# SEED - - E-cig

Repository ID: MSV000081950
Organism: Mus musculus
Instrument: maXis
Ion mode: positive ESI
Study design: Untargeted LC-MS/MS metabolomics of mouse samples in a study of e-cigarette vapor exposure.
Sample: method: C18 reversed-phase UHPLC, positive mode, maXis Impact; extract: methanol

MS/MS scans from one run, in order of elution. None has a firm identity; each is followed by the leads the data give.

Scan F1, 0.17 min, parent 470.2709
470.272 (100, precursor), 378.174 (55, C16H28NO9+ loss of C3H12N2O), 129.138 (39, C7H17N2+), 176.091 (36, C7H14NO4+), 383.201 (34, C15H31N2O9+ loss of C4H9NO), 112.111 (31, C7H14N+), 221.149 (26, C9H21N2O4+), 452.260 (20, C19H38N3O9+ loss of H2O), 360.165 (19, C16H26NO8+), 185.127 (19, C9H17N2O2+), 434.250 (19, C19H36N3O8+ loss of 2 H2O), 216.121 (16, C10H18NO4+), 234.132 (14, C10H20NO5+), 272.197 (14, C13H26N3O3+), 146.163 (13, C7H20N3+), 98.096 (12, C6H12N+), 155.117 (12, C8H15N2O+), 84.081 (12, C5H10N+)
Interpretation: Tentatively O=C(CNCCCCNCCCNCC(=O)C(O)C(O)C(O)CO)C(O)C(O)C(O)CO (C19H39N3O10, [M+H]+). (p = 0.51).
Structure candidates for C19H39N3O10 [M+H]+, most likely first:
  O=C(CNCCCCNCCCNCC(=O)C(O)C(O)C(O)CO)C(O)C(O)C(O)CO (51%)
  not listed (49%)

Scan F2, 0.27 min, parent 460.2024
118.085 (100, C5H12NO2+), 72.080 (19, C4H10N+), 116.069 (10, C5H10NO2+), 119.088 (9), 211.071 (9), 127.038 (8, C6H7O3+), 123.054 (6), 145.048 (5, C6H9O4+), 137.047 (5), 260.075 (3), 278.123 (3), 163.060 (3), 150.055 (3), 194.043 (2), 163.121 (2), 97.027 (2), 200.046 (2), 191.038 (2)
Interpretation: Best ion formula, uncertain: C17H34NO13+. This ion alone may not settle the call. (p = 0.89)

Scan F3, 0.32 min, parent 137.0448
119.034 (100, C5H3N4+ loss of H2O), 137.044 (86, precursor), 110.034 (66, C4H4N3O+ loss of HCN), 103.054 (48), 91.054 (36), 121.064 (22), 94.039 (16, C4H4N3+ loss of HNCO), 92.024 (16, C4H2N3+ loss of CH3NO), 105.044 (13), 82.039 (9, C3H4N3+ loss of C2HNO), 77.038 (8), 104.056 (8), 120.033 (7), 93.069 (6), 95.047 (5), 111.037 (5), 92.055 (4), 109.050 (4)
Interpretation: Likely Hypoxanthine, Oc1ncnc2nc[nH]c12 (C5H4N4O, [M+H]+). (p = 0.82).
Structure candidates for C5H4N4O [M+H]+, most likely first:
  Hypoxanthine, Oc1ncnc2nc[nH]c12 (82%)
  Allopurinol, Oc1ncnc2n[nH]cc12 (5%)
  not listed (13%)

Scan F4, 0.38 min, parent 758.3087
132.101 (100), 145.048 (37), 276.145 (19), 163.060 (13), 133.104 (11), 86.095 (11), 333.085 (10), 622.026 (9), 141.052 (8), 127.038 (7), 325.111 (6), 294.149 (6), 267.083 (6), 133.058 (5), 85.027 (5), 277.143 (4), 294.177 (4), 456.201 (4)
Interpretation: Fragments with one fitting formula: 86.095 C5H12N+. No formula scored well. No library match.

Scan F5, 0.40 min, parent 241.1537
241.154 (100, precursor), 196.096 (11, C10H14NO3+ loss of C2H7N), 84.080 (8, C5H10N+), 123.043 (7, C7H7O2+), 136.074 (6, C8H10NO+), 152.068 (4), 128.106 (4, C7H14NO+), 155.032 (4), 144.099 (3), 168.100 (2, C9H14NO2+ loss of C3H7NO), 150.092 (2, C9H12NO+ loss of C3H9NO2), 141.066 (2, C6H9N2O2+), 167.072 (2), 98.098 (2), 91.056 (2), 124.037 (2, C6H6NO2+), 138.055 (2, C7H8NO2+), 124.075 (2, C7H10NO+)
Interpretation: Best ion formula, uncertain: C12H21N2O3+. The call may need more than this one scan. (p = 0.70)

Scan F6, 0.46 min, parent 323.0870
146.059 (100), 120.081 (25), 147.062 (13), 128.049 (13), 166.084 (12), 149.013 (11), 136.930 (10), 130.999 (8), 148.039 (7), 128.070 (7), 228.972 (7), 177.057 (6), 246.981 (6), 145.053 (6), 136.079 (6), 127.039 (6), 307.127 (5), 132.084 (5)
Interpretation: Fragments with one fitting formula: 128.049 C9H6N+, 120.081 C8H10N+. Often a marker: 120.081 (phenylalanine immonium); isomers are possible. No formula scored well. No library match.

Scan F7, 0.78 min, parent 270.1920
211.143 (100, C11H19N2O2+ loss of CH5N3), 183.149 (88, C10H19N2O+ loss of C2H5N3O), 131.001 (35), 270.191 (22, precursor), 98.059 (20, C5H8NO+), 149.011 (14), 166.122 (14, C10H16NO+), 212.148 (13), 177.006 (12), 138.127 (12, C9H16N+), 141.101 (12, C7H13N2O+), 113.107 (11, C6H13N2+), 184.150 (6), 110.058 (5), 253.166 (5, C12H21N4O2+ loss of NH3), 86.095 (5, C5H12N+), 182.162 (4), 195.017 (4)
Interpretation: [M+H]+ of C12H23N5O2; a weak lead is cyclo(L-Leu-Arg), CC(C)CC1NC(=O)C(CCCNC(=N)N)NC1=O or something close to it. Likely class: Carboxylic acids and derivatives. (p = 0.52).
Structure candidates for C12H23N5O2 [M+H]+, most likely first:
  cyclo(L-Leu-Arg), CC(C)CC1NC(=O)C(CCCNC(=N)N)NC1=O (44%)
  CCC(C)C1NC(=O)C(CCCNC(=N)N)NC1=O (in silico) (7%)
  not listed (49%)

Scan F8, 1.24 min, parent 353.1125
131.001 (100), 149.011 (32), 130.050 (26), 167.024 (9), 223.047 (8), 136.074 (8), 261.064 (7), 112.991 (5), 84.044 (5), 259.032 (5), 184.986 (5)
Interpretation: Candidate ion formulas, none certain: C11H21N4O7S+ (score 0.17, explains 100%). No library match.

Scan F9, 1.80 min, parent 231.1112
158.095 (100, C11H12N+ loss of C2H3NO2), 143.072 (37), 168.079 (25, C12H10N+ loss of CH5NO2), 125.017 (17), 154.062 (16), 123.022 (13), 135.022 (13), 209.059 (12), 117.012 (11), 157.087 (10), 159.099 (10), 137.017 (10), 146.062 (10), 130.063 (9, C9H8N+), 118.065 (8, C8H8N+), 156.079 (8, C11H10N+ loss of C2H5NO2), 107.008 (8), 169.083 (7)
Interpretation: Tentatively Tetrahydroharman-3-carboxylic acid, CC1NC(C(=O)O)Cc2c1[nH]c1ccccc21 (C13H14N2O2, [M+H]+). Likely class: Harmala alkaloids. (p = 0.70).
Structure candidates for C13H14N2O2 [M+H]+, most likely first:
  Tetrahydroharman-3-carboxylic acid, CC1NC(C(=O)O)Cc2c1[nH]c1ccccc21 (70%)
  CC1c2c([nH]c3ccccc23)CNC1C(=O)O (4%)
  not listed (26%)

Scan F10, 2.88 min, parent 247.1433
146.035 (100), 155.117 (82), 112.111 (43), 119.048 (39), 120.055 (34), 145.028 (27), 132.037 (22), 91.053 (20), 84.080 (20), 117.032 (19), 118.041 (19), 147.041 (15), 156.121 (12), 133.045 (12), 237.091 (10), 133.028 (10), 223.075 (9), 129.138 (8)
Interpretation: Candidate ion formulas, none certain: C14H19N2O2+ (score 0.62, explains 77%). Assuming C14H19N2O2+: main product ions: 155.117 C8H15N2O+, 145.028 C9H5O2+, 133.028 C8H5O2+, 119.048 C8H7O+, 117.032 C8H5O+, 112.111 C7H14N+, 91.053 C7H7+, 84.080 C5H10N+. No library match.

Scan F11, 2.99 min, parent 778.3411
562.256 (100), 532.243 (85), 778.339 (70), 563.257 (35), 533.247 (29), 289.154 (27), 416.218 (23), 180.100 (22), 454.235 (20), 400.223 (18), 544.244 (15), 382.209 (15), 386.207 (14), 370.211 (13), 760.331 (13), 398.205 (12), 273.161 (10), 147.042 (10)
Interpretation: Mass differences fit H2O to 760.331, C12H20O10 to 454.235. No formula scored well. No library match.

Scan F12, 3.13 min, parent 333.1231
333.124 (100, precursor), 317.090 (77, C19H13N2O3+ loss of CH4), 318.096 (25), 151.008 (15), 197.070 (12, C12H9N2O+), 131.002 (11), 303.077 (9, C18H11N2O3+ loss of C2H6), 289.099 (9), 319.107 (7, C19H15N2O3+ loss of CH2), 120.081 (6, C8H10N+), 249.126 (5, C18H17O+ loss of C2N2O2)
Interpretation: Ion C20H17N2O3+, likely [M+H]+ of C20H16N2O3; structure open. (p = 0.86)

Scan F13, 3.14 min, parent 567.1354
177.054 (100, C10H9O3+), 145.028 (24, C9H5O2+), 207.064 (15, C11H11O4+), 178.059 (13), 181.050 (10, C9H9O4+), 337.073 (6, C12H17O11+), 129.102 (5), 391.081 (4, C22H15O7+), 283.061 (4), 433.104 (4), 313.071 (4), 147.042 (4), 84.080 (4), 427.103 (3), 175.040 (3), 379.081 (3), 117.033 (3), 208.066 (3)
Interpretation: Best ion formula, uncertain: C25H27O15+. (p = 0.66).
Structure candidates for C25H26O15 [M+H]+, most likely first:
  COc1cc(C=CC(=O)OC(C(=O)O)C(O)C(O)C(OC(=O)c2cc(OC)c(O)c(OC)c2)C(=O)O)ccc1O (in silico) (13%)
  not listed (87%)

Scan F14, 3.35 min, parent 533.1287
287.053 (100, C15H11O6+), 177.052 (32), 285.076 (30, C16H13O5+), 145.027 (15, C9H5O2+), 255.065 (13, C15H11O4+), 271.060 (11, C15H11O5+), 181.049 (11, C9H9O4+), 288.056 (10), 136.073 (9), 149.097 (7), 256.069 (7), 129.102 (7), 211.143 (7), 207.139 (6), 120.080 (6), 110.063 (6), 193.128 (6), 286.075 (5)
Interpretation: Best ion formula, uncertain: C25H25O13+. Likely class: Flavonoids. (p = 0.70)

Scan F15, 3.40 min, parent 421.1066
275.037 (100, C14H11O4S+), 229.031 (88, C13H9O2S+), 203.016 (33, C11H7O2S+), 246.058 (28), 292.063 (20, C14H14NO4S+), 131.000 (18), 200.066 (15), 276.041 (14), 205.030 (13, C11H9O2S+), 230.034 (12), 201.035 (9, C12H9OS+), 84.044 (8, C4H6NO+), 173.060 (8), 257.027 (8, C14H9O3S+), 277.037 (8, C10H13O7S+), 231.029 (8), 274.050 (7), 130.050 (7, C5H8NO3+)
Interpretation: Ion C19H21N2O7S+, likely [M+H]+ of C19H20N2O7S; structure open. Likely class: Carboxylic acids and derivatives. (p = 0.83).
Structure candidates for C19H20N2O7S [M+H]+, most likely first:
  CC1=C(SCC(NC(=O)CCC(N)C(=O)O)C(=O)O)C(=O)c2ccccc2C1=O (in silico) (15%)
  NC(CCC(=O)SCC(N=Cc1cc(O)c2ccccc2c1O)C(=O)O)C(=O)O (in silico) (3%)
  NC(CCC(=O)NC(CSCC1=CC(=O)c2ccccc2C1=O)C(=O)O)C(=O)O (in silico) (3%)
  not listed (79%)

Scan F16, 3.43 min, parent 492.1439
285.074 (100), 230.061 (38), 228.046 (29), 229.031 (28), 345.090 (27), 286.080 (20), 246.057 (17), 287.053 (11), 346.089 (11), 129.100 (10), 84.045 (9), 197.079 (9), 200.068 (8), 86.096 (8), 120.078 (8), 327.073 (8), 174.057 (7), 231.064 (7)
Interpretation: Fragments with one fitting formula: 86.096 C5H12N+, 84.045 C4H6NO+. No formula scored well. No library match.

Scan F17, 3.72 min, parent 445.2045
445.204 (100, precursor), 333.078 (35, C11H18NaO10+), 335.092 (5), 334.084 (4), 313.162 (2), 347.137 (2), 249.026 (2), 231.018 (2), 201.035 (1, C6H10NaO6+), 275.075 (1), 363.059 (1), 185.040 (1), 336.100 (1), 291.039 (1), 329.131 (1)
Interpretation: [M+Na]+ of C19H34O10; a weak lead is 1-Octen-3-yl primeveroside, C=CC(CCCCC)OC1OC(COC2OCC(O)C(O)C2O)C(O)C(O)C1O or something close to it. Likely class: Fatty Acyls. (p = 0.63).
Structure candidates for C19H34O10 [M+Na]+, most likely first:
  1-Octen-3-yl primeveroside, C=CC(CCCCC)OC1OC(COC2OCC(O)C(O)C2O)C(O)C(O)C1O (34%)
  not listed (66%)

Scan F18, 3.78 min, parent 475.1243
271.059 (100, C15H11O5+), 272.063 (17), 383.171 (6), 159.112 (2), 413.217 (2)
Interpretation: [M+H]+ of C23H22O11; a weak lead is Apigenin 7-O-(6''-O-acetylglucoside), CC(=O)OCC1OC(Oc2cc(O)c3c(=O)cc(-c4ccc(O)cc4)oc3c2)C(O)C(O)C1O or something close to it. (p = 0.60)

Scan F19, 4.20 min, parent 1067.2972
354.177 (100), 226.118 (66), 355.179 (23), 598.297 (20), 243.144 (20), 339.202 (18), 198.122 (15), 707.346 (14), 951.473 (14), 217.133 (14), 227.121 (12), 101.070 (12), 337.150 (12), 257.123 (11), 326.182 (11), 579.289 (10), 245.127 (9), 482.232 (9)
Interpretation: Fragments with one fitting formula: 101.070 C4H9N2O+. No formula scored well. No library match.

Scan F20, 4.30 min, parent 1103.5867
354.177 (100), 226.118 (57, C10H16N3O3+), 598.297 (28), 355.178 (22), 243.143 (17), 339.202 (15), 951.470 (14), 579.286 (14), 337.150 (14), 217.132 (13, C13H17N2O+), 707.346 (12), 257.123 (12), 198.123 (11, C9H16N3O2+), 470.239 (10), 823.409 (10), 326.181 (10), 599.302 (9), 482.234 (9)
Interpretation: Best ion formula, uncertain: C54H79N12O13+. (p = 0.66)

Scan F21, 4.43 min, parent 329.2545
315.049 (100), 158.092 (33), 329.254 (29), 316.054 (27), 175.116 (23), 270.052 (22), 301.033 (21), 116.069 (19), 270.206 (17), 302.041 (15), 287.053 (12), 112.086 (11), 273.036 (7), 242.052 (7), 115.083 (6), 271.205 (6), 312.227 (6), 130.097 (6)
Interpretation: Ion C16H33N4O3+, likely [M+H]+ of C16H32N4O3; structure open. Much of the strong signal is not assigned to this ion.

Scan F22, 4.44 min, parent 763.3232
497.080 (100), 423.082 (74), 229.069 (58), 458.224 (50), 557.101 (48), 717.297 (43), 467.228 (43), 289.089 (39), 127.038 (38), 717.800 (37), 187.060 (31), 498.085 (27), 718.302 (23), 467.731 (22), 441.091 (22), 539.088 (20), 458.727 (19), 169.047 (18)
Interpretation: Mass differences fit CH3NO to 718.302. No formula scored well. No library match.

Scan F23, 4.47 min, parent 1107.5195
439.356 (100, C30H47O2+), 421.345 (65, C30H45O+), 457.368 (44, C30H49O3+), 440.361 (36), 163.059 (36, C6H11O5+), 422.351 (21), 141.017 (18, C6H5O4+), 145.049 (13, C6H9O4+), 354.176 (12), 597.377 (12), 571.396 (11), 458.368 (11), 615.388 (11), 226.119 (9), 403.335 (8, C30H43+), 159.027 (8, C6H7O5+), 423.362 (8, C30H47O+), 381.314 (7, C27H41O+)
Interpretation: Best ion formula, uncertain: C52H83O25+. (p = 0.54).
Structure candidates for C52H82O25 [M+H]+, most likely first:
  desacyl-theasaponin E, CC1(C)CC2C3=CCC4C5(C)CCC(OC6OC(C(=O)O)C(O)C(OC7OCC(O)C(O)C7OC7OCC(O)C(O)C7O)C6OC6OC(CO)C(O)C(O)C6O)C(C)(C=O)C5CCC4(C)C3(C)CC(O)C2(CO)C(O)C1O (20%)
  not listed (80%)

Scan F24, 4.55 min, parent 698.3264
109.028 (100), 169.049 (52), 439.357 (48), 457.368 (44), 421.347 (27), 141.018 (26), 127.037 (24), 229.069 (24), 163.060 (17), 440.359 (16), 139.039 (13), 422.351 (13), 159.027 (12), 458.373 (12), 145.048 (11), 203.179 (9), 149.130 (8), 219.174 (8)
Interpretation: Candidate ion formulas, none certain: C34H53NO12P+ (score 0.14, explains 97%). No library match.

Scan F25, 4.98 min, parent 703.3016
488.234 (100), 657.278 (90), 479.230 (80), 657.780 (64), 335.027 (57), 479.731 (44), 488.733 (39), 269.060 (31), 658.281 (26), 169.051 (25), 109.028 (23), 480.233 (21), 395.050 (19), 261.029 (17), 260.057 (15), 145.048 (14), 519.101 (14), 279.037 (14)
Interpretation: No formula scored well. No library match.
